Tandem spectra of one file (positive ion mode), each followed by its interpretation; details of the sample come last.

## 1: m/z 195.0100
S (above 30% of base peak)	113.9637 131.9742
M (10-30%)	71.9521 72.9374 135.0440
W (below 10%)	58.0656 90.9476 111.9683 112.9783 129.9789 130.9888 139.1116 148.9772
Reads as inorganic or metal-containing ion. Retention time: 368 s.

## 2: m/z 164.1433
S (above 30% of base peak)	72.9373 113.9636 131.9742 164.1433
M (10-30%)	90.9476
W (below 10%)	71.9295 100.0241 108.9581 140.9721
Reads as inorganic or metal-containing ion. Retention time: 429 s.

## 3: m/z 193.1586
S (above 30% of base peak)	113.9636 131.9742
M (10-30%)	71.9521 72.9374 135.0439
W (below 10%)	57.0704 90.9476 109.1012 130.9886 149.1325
Ion formula C13H21O+; adduct and structure open. A better scan would help confirm this. Some main peaks are unassigned, so the spectrum may be mixed. Retention time: 288 s.

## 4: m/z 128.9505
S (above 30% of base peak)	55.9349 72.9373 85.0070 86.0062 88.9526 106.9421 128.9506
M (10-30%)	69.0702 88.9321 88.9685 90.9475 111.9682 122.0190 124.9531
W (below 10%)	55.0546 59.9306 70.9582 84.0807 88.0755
Reads as inorganic or metal-containing ion. Retention time: 325 s.

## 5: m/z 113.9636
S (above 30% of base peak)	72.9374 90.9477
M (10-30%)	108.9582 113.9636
Probably not a sample metabolite as such: iron adduct ion, FeC2H4NO+. Retention time: 321 s.

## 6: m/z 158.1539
S (above 30% of base peak)	102.0913 [C5H12NO+ loss of C4H8] 158.1539 [C9H20NO+ (precursor)]
M (10-30%)	57.0703 [C4H9+]
W (below 10%)	76.9330 117.9593 135.9702
Ion C9H20NO+, likely [M+H]+ of C9H19NO; structure open. A better scan would help confirm this. Retention time: 275 s.

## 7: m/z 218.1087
S (above 30% of base peak)	218.1090 [C12H13FN3+ (precursor)]
M (10-30%)	203.0853 [C11H10FN3+•]
W (below 10%)	164.7995 172.9523 181.9916 204.0896
Ion C12H13FN3+, likely [M+H]+ of C12H12FN3; structure open. A better scan would help confirm this. Retention time: 263 s.

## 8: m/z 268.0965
S (above 30% of base peak)	268.0964 [C16H14NO3+ (precursor)]
M (10-30%)	212.1071 [C14H14NO+ loss of C2O2]
W (below 10%)	71.9828 80.9479 109.8854 111.9673 124.1278 184.1129 [C13H14N+ loss of C3O3]
Ion formula C16H14NO3+; adduct and structure open. Retention time: 351 s.
Ranked candidates for C16H15NO4 [M+H-H2O]+: Coumarin 343, O=C(O)c1cc2cc3c4c(c2oc1=O)CCCN4CCC3 0.30; not listed 0.70

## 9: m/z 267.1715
S (above 30% of base peak)	98.9842 [H4O4P+] 220.9058
M (10-30%)	220.8850
W (below 10%)	50.0119 68.0811 155.0471 [C4H12O4P+]
Tentatively Tributyl phosphate, CCCCOP(=O)(OCCCC)OCCCC or a related isomer (C12H27O4P, [M+H]+). Retention time: 374 s.
Ranked candidates for C12H27O4P [M+H]+: Tributyl phosphate, CCCCOP(=O)(OCCCC)OCCCC 0.48; Triisobutyl phosphate, CC(C)COP(=O)(OCC(C)C)OCC(C)C 0.04; not listed 0.48

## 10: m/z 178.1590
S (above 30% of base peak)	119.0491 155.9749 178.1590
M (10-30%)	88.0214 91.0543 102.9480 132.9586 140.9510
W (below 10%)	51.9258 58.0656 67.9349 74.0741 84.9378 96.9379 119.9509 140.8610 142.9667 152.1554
Tentative composition C12H20N+. This ion alone may not settle the call. Retention time: 282 s.

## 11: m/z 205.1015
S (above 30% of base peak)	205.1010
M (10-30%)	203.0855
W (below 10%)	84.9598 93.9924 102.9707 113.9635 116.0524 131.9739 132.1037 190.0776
Tentative composition C16H13+. Retention time: 263 s.

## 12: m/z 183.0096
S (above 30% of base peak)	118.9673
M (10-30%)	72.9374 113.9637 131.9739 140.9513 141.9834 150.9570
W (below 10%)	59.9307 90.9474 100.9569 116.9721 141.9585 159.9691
Reads as inorganic or metal-containing ion. Retention time: 415 s.

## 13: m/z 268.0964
S (above 30% of base peak)	268.0965 [C16H14NO3+ (precursor)]
M (10-30%)	212.1074 [C14H14NO+ loss of C2O2]
W (below 10%)	56.0498 [C3H6N+] 80.9478 142.0525 254.7179
Ion formula C16H14NO3+; adduct and structure open. Retention time: 290 s.
Ranked candidates: Coumarin 343, O=C(O)c1cc2cc3c4c(c2oc1=O)CCCN4CCC3 as [M+H-H2O]+ 0.30; 1-(4-methoxyphenyl)-4-phenylazetidine-2,3-dione, COc1ccc(N2C(=O)C(=O)C2c2ccccc2)cc1 as [M+H]+ 0.04; not listed 0.66

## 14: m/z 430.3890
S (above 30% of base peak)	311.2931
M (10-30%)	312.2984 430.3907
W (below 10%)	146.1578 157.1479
Ion formula C25H52NO4+; adduct and structure open. Retention time: 451 s.

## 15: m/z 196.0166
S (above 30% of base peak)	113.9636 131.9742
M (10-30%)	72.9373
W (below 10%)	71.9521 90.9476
Reads as inorganic or metal-containing ion. Retention time: 290 s.

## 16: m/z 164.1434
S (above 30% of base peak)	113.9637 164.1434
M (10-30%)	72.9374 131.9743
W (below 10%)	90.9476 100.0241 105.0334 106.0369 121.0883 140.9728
Reads as inorganic or metal-containing ion. Retention time: 392 s.

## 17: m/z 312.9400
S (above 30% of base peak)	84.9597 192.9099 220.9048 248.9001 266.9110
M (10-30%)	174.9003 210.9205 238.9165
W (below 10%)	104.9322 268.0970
Reads as inorganic or metal-containing ion. Retention time: 350 s.

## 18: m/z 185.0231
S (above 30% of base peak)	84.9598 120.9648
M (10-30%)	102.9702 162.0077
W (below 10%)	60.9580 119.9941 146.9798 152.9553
Reads as inorganic or metal-containing ion. Retention time: 328 s.

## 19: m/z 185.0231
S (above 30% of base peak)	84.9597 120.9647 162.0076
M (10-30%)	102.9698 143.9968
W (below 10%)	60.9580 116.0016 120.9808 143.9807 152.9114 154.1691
Probably not a sample metabolite as such: calcium adduct ion, CaC5H9N2O3+. Retention time: 296 s.

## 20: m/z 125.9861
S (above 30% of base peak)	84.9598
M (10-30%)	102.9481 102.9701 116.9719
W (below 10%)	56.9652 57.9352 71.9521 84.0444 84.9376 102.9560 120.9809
Reads as inorganic or metal-containing ion. Retention time: 464 s.

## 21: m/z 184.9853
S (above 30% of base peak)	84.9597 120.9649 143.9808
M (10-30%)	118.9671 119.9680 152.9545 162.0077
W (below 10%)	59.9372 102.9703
Reads as inorganic or metal-containing ion. Retention time: 414 s.

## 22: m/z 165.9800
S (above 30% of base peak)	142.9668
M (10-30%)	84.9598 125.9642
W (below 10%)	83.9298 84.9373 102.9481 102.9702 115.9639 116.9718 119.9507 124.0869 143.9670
Reads as inorganic or metal-containing ion. Retention time: 462 s.

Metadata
Mass spectrometer: Q Exactive
Preparation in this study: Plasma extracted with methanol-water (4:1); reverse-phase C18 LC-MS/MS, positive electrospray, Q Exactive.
Material: six sulfonamide standard mix
Run type: standard
Method: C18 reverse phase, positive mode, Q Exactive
Data set: ONR Primary - Rat - plasma
